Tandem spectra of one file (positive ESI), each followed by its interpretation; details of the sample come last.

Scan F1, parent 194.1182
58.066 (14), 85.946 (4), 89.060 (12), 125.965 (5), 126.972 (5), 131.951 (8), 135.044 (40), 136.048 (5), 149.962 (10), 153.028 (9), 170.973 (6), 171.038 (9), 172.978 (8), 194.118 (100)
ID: Best ion formula, uncertain: C11H16NO2+. Observed at 3 s.

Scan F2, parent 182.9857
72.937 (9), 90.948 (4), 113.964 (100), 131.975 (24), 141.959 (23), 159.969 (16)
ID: Reads as inorganic or metal-containing ion. Observed at 3 s.

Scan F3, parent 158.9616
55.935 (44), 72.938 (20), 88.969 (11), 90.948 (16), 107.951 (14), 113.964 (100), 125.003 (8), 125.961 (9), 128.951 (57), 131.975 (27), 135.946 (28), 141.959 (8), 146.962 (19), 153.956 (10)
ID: Reads as inorganic or metal-containing ion. Observed at 3 s.

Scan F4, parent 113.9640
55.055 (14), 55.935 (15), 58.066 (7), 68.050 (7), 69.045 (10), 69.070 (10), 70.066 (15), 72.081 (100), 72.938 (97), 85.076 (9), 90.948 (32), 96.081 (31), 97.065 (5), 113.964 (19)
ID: Likely iron adduct ion: FeC2H4NO+. A better scan would help confirm this. Observed at 4 s.

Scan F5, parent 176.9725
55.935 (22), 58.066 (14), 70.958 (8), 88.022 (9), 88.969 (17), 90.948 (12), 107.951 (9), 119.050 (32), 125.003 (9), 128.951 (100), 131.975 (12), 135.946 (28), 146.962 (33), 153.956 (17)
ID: Reads as inorganic or metal-containing ion. Observed at 5 s.

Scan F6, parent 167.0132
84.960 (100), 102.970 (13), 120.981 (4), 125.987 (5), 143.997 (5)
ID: Reads as inorganic or metal-containing ion. Observed at 5 s.

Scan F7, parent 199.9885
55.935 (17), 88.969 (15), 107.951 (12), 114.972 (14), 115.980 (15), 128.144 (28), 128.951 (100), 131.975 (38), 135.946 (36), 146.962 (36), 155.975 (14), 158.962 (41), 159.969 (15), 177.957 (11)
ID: Reads as inorganic or metal-containing ion. Observed at 6 s.

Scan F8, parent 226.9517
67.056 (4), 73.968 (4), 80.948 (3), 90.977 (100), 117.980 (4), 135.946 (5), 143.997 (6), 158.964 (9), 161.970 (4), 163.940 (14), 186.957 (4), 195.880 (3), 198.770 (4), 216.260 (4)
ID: Reads as inorganic or metal-containing ion. Observed at 8 s.

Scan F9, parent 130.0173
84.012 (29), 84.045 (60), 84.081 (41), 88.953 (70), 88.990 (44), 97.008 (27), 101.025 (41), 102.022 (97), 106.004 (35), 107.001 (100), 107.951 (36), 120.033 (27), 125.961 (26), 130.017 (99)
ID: Precursor loses CO to 102.022, CH2O2 to 84.012. Observed at 13 s.

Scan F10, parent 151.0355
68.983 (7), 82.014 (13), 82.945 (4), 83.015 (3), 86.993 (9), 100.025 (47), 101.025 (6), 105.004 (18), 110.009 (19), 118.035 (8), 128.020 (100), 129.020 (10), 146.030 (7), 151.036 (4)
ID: Likely magnesium adduct ion: MgC5H7N2O2+. Observed at 14 s.

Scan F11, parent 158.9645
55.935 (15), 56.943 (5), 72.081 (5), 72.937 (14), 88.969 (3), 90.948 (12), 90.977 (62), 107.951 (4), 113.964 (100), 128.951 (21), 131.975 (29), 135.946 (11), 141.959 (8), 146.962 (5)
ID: Reads as inorganic or metal-containing ion. Observed at 15 s.

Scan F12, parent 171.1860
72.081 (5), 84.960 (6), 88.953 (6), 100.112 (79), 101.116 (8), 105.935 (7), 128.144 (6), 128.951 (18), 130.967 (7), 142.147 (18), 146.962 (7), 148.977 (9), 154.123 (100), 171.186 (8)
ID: Likely formula C10H22N2 ([M+H]+, ion C10H23N2+). Much of the strong signal is not assigned to this ion. Observed at 16 s.

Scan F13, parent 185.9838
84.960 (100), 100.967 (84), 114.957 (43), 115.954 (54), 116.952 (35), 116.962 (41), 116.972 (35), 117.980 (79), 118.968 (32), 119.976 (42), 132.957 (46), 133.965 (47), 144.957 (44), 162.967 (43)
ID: Reads as inorganic or metal-containing ion. Observed at 16 s.

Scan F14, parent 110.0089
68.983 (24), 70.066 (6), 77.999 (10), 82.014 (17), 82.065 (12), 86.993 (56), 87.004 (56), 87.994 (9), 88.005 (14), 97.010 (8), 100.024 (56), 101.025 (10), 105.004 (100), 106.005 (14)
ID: Likely magnesium adduct ion: MgC3H4NO2+. Observed at 16 s.

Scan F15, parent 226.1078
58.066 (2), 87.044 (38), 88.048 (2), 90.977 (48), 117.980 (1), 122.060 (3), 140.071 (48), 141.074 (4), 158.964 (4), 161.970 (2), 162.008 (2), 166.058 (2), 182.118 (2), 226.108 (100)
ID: Best ion formula, uncertain: C11H16NO4+. This ion alone may not settle the call. Observed at 19 s.
Peak assignments: 226.108 precursor; 140.071 C7H10NO2+ (loss of C4H6O2); 122.060 C7H8NO+; 87.044 C4H7O2+

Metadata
Mass spectrometer: Q Exactive
Run type: pooled QC
Project: U19 T1000 Serum Untargeted Metabolomics
